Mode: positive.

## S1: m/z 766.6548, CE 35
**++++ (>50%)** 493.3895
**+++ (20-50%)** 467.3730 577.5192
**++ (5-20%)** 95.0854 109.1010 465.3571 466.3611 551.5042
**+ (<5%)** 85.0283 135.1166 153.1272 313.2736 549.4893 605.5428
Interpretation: Tentative composition C46H88NO7+. RT 9.3 min.
Fragment ions: m/z 85.0283 C4H5O2+; m/z 95.0854 C7H11+; m/z 109.1010 C8H13+; m/z 465.3571 C28H49O5+; m/z 467.3730 C28H51O5+; m/z 493.3895 C30H53O5+; m/z 551.5042 C35H67O4+; m/z 577.5192 C37H69O4+

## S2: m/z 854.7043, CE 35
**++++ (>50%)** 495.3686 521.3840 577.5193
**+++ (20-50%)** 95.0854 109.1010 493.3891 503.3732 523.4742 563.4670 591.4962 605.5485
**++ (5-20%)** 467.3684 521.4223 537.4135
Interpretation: By mass alone: 109.1010 C8H13+, 95.0854 C7H11+. No confident formula. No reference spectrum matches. RT 9.2 min.

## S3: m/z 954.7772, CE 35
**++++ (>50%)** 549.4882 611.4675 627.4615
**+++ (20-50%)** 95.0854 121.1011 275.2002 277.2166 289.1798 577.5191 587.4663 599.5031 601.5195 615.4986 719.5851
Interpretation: By mass alone: 121.1011 C9H13+, 95.0854 C7H11+. No confident formula. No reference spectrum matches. RT 9.3 min.

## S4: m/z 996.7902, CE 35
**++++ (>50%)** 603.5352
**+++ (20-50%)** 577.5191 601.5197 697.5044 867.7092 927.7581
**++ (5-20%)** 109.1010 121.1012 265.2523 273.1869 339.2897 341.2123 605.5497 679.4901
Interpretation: By mass alone: 121.1012 C9H13+, 109.1010 C8H13+. No confident formula. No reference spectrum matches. RT 9.3 min.

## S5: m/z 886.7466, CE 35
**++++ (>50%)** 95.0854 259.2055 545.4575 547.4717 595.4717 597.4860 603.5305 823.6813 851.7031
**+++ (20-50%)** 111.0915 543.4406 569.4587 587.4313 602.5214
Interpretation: By mass alone: 111.0915 C6H11N2+, 95.0854 C7H11+. No confident formula. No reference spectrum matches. RT 9.3 min.

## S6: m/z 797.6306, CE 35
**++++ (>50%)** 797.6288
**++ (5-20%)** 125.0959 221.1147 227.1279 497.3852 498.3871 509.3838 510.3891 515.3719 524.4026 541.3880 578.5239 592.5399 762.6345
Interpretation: Tentative composition C48H86NaO7+. The spectrum may be mixed. RT 9.4 min.
Fragment ions: m/z 125.0959 C8H13O+; m/z 221.1147 C11H18NaO3+; m/z 227.1279 C12H19O4+; m/z 497.3852 C29H53O6+; m/z 509.3838 C30H53O6+; m/z 541.3880 C32H54NaO5+; m/z 797.6288 precursor

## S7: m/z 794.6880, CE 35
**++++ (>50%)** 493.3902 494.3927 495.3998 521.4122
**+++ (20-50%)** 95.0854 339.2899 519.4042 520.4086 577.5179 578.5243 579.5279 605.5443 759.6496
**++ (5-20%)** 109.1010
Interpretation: Tentative composition C48H92NO7+. RT 9.3 min.

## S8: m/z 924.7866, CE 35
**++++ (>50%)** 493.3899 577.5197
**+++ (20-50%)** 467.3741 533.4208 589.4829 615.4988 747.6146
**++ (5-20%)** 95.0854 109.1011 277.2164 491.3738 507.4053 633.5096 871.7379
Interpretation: Tentative composition C55H106NO9+. RT 9.3 min.
Fragment ions: m/z 95.0854 C7H11+; m/z 109.1011 C8H13+; m/z 277.2164 C18H29O2+; m/z 467.3741 C28H51O5+; m/z 491.3738 C30H51O5+; m/z 493.3899 C30H53O5+; m/z 507.4053 C31H55O5+; m/z 577.5197 C37H69O4+; m/z 871.7379 C55H99O7+ (2 H2O + NH3 lost)

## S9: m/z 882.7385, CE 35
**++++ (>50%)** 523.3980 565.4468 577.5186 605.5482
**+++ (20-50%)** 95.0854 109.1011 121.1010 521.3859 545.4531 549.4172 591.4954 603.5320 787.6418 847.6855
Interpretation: By mass alone: 121.1010 C9H13+, 109.1011 C8H13+, 95.0854 C7H11+. No confident formula. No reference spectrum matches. RT 9.3 min.

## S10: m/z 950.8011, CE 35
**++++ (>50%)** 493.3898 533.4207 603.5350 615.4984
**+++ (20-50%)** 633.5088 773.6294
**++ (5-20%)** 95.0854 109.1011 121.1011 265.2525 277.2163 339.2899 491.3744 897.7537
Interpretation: Tentative composition C57H108NO9+. RT 9.3 min.
Fragment ions: m/z 95.0854 C7H11+; m/z 109.1011 C8H13+; m/z 121.1011 C9H13+; m/z 265.2525 C18H33O+; m/z 277.2163 C18H29O2+; m/z 339.2899 C21H39O3+; m/z 491.3744 C30H51O5+; m/z 493.3898 C30H53O5+; m/z 533.4207 C33H57O5+; m/z 603.5350 C39H71O4+; m/z 633.5088 C39H69O6+; m/z 897.7537 C57H101O7+ (2 H2O + NH3 lost)

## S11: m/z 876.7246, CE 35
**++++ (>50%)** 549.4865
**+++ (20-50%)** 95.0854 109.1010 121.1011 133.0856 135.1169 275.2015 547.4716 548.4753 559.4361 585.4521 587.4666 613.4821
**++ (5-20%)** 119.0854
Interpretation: Tentative composition C53H98NO8+. RT 9.3 min.
Fragment ions: m/z 95.0854 C7H11+; m/z 109.1010 C8H13+; m/z 119.0854 C9H11+; m/z 121.1011 C9H13+; m/z 135.1169 C10H15+; m/z 547.4716 C35H63O4+; m/z 549.4865 C35H65O4+; m/z 559.4361 C35H59O5+; m/z 587.4666 C37H63O5+

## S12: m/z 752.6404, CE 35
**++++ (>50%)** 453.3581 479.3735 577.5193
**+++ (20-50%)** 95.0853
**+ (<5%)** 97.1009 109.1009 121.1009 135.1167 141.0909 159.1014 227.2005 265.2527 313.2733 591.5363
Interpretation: Tentative composition C45H86NO7+. RT 9.3 min.
Fragment ions: m/z 95.0853 C7H11+; m/z 109.1009 C8H13+; m/z 121.1009 C9H13+; m/z 159.1014 C8H15O3+; m/z 453.3581 C27H49O5+; m/z 479.3735 C29H51O5+; m/z 577.5193 C37H69O4+

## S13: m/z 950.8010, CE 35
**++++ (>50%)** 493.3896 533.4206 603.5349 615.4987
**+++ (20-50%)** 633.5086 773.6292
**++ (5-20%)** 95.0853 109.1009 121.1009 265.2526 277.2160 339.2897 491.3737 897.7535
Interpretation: Tentative composition C57H108NO9+. RT 9.3 min.
Fragment ions: m/z 95.0853 C7H11+; m/z 109.1009 C8H13+; m/z 121.1009 C9H13+; m/z 265.2526 C18H33O+; m/z 277.2160 C18H29O2+; m/z 339.2897 C21H39O3+; m/z 491.3737 C30H51O5+; m/z 493.3896 C30H53O5+; m/z 533.4206 C33H57O5+; m/z 603.5349 C39H71O4+; m/z 633.5086 C39H69O6+; m/z 897.7535 C57H101O7+ (2 H2O + NH3 lost)

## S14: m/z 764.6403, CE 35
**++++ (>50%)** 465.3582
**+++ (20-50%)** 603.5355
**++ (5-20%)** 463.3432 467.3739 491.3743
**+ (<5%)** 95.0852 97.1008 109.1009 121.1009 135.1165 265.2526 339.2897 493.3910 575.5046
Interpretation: Tentative composition C46H86NO7+. RT 9.3 min.
Fragment ions: m/z 95.0852 C7H11+; m/z 265.2526 C18H33O+; m/z 463.3432 C28H47O5+; m/z 465.3582 C28H49O5+; m/z 467.3739 C28H51O5+; m/z 491.3743 C30H51O5+; m/z 603.5355 C39H71O4+

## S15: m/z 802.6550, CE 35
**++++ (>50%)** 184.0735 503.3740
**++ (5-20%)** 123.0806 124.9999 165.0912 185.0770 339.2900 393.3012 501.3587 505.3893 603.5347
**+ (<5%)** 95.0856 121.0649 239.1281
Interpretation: By mass alone: 165.0912 C10H13O2+, 123.0806 C8H11O+. No confident formula. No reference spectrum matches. RT 9.2 min.

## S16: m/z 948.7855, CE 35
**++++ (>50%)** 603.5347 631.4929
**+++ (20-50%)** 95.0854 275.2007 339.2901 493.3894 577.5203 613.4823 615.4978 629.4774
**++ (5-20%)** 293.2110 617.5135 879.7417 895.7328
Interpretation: Tentative composition C57H106NO9+. RT 9.3 min.
Fragment ions: m/z 95.0854 C7H11+; m/z 275.2007 C18H27O2+; m/z 293.2110 C18H29O3+; m/z 339.2901 C21H39O3+; m/z 493.3894 C30H53O5+; m/z 577.5203 C37H69O4+; m/z 603.5347 C39H71O4+; m/z 615.4978 C39H67O5+; m/z 617.5135 C39H69O5+; m/z 631.4929 C39H67O6+

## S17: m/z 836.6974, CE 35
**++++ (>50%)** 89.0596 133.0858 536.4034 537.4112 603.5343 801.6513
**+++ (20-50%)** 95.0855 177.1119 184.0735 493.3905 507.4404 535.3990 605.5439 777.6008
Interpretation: Tentative composition C50H94NO8+. RT 9.3 min.
Fragment ions: m/z 95.0855 C7H11+; m/z 184.0735 C9H12O4+•; m/z 507.4404 C32H59O4+; m/z 535.3990 C32H55O6+; m/z 603.5343 C39H71O4+

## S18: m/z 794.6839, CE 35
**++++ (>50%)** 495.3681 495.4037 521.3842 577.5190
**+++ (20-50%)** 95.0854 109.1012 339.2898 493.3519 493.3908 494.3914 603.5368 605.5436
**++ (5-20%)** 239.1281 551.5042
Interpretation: Tentative composition C48H92NO7+. This scan alone may not settle the call. RT 9.3 min.
Fragment ions: m/z 95.0854 C7H11+; m/z 109.1012 C8H13+; m/z 239.1281 C13H19O4+; m/z 339.2898 C21H39O3+; m/z 495.3681 C29H51O6+; m/z 495.4037 C30H55O5+; m/z 551.5042 C35H67O4+; m/z 577.5190 C37H69O4+

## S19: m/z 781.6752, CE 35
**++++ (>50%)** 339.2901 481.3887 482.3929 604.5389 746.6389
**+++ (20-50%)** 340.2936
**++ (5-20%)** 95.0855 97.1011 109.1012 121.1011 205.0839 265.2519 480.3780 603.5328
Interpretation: Likely formula C47H86O7 ([M+NH4]+, ion C47H90NO7+). What was isolated is the M+1 isotope of that ion. RT 9.3 min.

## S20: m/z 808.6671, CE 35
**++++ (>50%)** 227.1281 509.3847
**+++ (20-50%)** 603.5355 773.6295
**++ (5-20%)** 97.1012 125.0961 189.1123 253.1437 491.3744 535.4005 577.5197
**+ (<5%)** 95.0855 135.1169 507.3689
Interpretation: Tentative composition C48H90NO8+. RT 9.2 min.
Fragment ions: m/z 95.0855 C7H11+; m/z 97.1012 C7H13+; m/z 125.0961 C8H13O+; m/z 135.1169 C10H15+; m/z 189.1123 C9H17O4+; m/z 227.1281 C12H19O4+; m/z 253.1437 C14H21O4+; m/z 491.3744 C30H51O5+; m/z 507.3689 C30H51O6+; m/z 509.3847 C30H53O6+; m/z 535.4005 C32H55O6+; m/z 577.5197 C37H69O4+; m/z 603.5355 C39H71O4+; m/z 773.6295 C48H85O7+ (H2O + NH3 lost)

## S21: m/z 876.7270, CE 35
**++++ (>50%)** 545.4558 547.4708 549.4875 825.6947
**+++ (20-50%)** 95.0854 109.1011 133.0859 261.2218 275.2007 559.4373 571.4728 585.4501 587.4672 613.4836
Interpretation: Tentative composition C53H98NO8+. RT 9.3 min.
Fragment ions: m/z 95.0854 C7H11+; m/z 109.1011 C8H13+; m/z 261.2218 C18H29O+; m/z 275.2007 C18H27O2+; m/z 545.4558 C35H61O4+; m/z 547.4708 C35H63O4+; m/z 549.4875 C35H65O4+; m/z 559.4373 C35H59O5+; m/z 571.4728 C37H63O4+; m/z 587.4672 C37H63O5+

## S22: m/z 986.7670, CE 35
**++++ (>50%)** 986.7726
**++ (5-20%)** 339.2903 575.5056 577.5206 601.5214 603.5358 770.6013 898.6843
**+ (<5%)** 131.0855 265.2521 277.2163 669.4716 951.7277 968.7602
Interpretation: Neutral losses: H2O + NH3 to 951.7277. By mass alone: 131.0855 C10H11+. No confident formula. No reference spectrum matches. RT 9.3 min.

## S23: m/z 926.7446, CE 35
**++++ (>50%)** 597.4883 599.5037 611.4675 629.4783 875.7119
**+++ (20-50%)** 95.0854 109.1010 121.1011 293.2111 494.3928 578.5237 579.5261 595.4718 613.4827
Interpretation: Tentative composition C57H100NO8+. RT 9.3 min.
Fragment ions: m/z 95.0854 C7H11+; m/z 109.1010 C8H13+; m/z 121.1011 C9H13+; m/z 293.2111 C18H29O3+; m/z 595.4718 C39H63O4+; m/z 597.4883 C39H65O4+; m/z 599.5037 C39H67O4+; m/z 611.4675 C39H63O5+; m/z 613.4827 C39H65O5+; m/z 629.4783 C39H65O6+

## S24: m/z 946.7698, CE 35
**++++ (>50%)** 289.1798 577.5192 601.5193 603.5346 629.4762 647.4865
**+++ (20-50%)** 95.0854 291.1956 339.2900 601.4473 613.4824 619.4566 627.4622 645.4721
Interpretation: Tentative composition C55H105NNaO9+. This ion alone may not settle the call. RT 9.3 min.
Fragment ions: m/z 95.0854 C7H11+; m/z 289.1798 C18H25O3+; m/z 291.1956 C18H27O3+; m/z 339.2900 C21H39O3+; m/z 577.5192 C37H69O4+; m/z 601.5193 C39H69O4+; m/z 603.5346 C39H71O4+; m/z 629.4762 C37H66NaO6+; m/z 645.4721 C37H66NaO7+; m/z 647.4865 C37H68NaO7+

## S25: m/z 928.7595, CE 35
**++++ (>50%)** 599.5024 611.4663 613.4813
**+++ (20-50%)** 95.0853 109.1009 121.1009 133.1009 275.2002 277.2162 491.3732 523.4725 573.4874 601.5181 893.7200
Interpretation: Likely formula C57H98O8 ([M+NH4]+, ion C57H102NO8+). This scan alone may not settle the call. RT 9.3 min.
Fragment ions: m/z 95.0853 C7H11+; m/z 109.1009 C8H13+; m/z 121.1009 C9H13+; m/z 133.1009 C10H13+; m/z 275.2002 C18H27O2+; m/z 277.2162 C18H29O2+; m/z 491.3732 C30H51O5+; m/z 523.4725 C33H63O4+; m/z 573.4874 C37H65O4+; m/z 599.5024 C39H67O4+; m/z 601.5181 C39H69O4+; m/z 611.4663 C39H63O5+; m/z 613.4813 C39H65O5+; m/z 893.7200 C57H97O7+ (H2O + NH3 lost)

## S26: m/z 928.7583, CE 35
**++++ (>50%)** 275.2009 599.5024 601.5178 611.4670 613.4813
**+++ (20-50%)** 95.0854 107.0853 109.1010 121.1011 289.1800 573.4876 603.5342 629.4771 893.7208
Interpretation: Tentative composition C57H102NO8+. This scan alone may not settle the call. RT 9.3 min.
Fragment ions: m/z 95.0854 C7H11+; m/z 107.0853 C8H11+; m/z 109.1010 C8H13+; m/z 121.1011 C9H13+; m/z 275.2009 C18H27O2+; m/z 289.1800 C18H25O3+; m/z 573.4876 C37H65O4+; m/z 599.5024 C39H67O4+; m/z 601.5178 C39H69O4+; m/z 603.5342 C39H71O4+; m/z 611.4670 C39H63O5+; m/z 613.4813 C39H65O5+; m/z 629.4771 C39H65O6+; m/z 893.7208 C57H97O7+ (H2O + NH3 lost)

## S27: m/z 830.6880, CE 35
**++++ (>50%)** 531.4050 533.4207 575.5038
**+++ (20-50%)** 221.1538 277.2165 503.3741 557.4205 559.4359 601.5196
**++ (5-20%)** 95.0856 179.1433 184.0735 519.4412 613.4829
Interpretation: Likely formula C51H88O7 ([M+NH4]+, ion C51H92NO7+). RT 9.3 min.
Fragment ions: m/z 95.0856 C7H11+; m/z 179.1433 C12H19O+; m/z 184.0735 C9H12O4+•; m/z 221.1538 C14H21O2+; m/z 277.2165 C18H29O2+; m/z 503.3741 C31H51O5+; m/z 519.4412 C33H59O4+; m/z 531.4050 C33H55O5+; m/z 533.4207 C33H57O5+; m/z 557.4205 C35H57O5+; m/z 559.4359 C35H59O5+; m/z 575.5038 C37H67O4+; m/z 601.5196 C39H69O4+; m/z 613.4829 C39H65O5+

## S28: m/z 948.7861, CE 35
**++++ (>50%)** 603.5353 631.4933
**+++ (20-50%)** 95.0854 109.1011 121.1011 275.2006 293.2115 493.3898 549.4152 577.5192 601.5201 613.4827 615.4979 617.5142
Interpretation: Tentative composition C57H106NO9+. RT 9.3 min.
Fragment ions: m/z 95.0854 C7H11+; m/z 109.1011 C8H13+; m/z 121.1011 C9H13+; m/z 275.2006 C18H27O2+; m/z 293.2115 C18H29O3+; m/z 493.3898 C30H53O5+; m/z 549.4152 C33H57O6+; m/z 577.5192 C37H69O4+; m/z 601.5201 C39H69O4+; m/z 603.5353 C39H71O4+; m/z 615.4979 C39H67O5+; m/z 617.5142 C39H69O5+; m/z 631.4933 C39H67O6+

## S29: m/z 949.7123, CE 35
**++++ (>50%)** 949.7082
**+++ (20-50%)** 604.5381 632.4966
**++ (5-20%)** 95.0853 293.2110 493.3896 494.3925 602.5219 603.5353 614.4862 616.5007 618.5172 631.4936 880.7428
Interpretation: By mass alone: 95.0853 C7H11+. No confident formula. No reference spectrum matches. The spectrum may be mixed. RT 9.3 min.

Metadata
Organism or sample type: Homo sapiens
Acquired on: Obitrap ID-X Tribrid
Run details: decomposition stage: Fresh; time: 2-10 days (fresh, pre-placement); method: reversed-phase C18, positive ESI, lipidomics; clinical group: deceased body donor; material: tibial bone
Study: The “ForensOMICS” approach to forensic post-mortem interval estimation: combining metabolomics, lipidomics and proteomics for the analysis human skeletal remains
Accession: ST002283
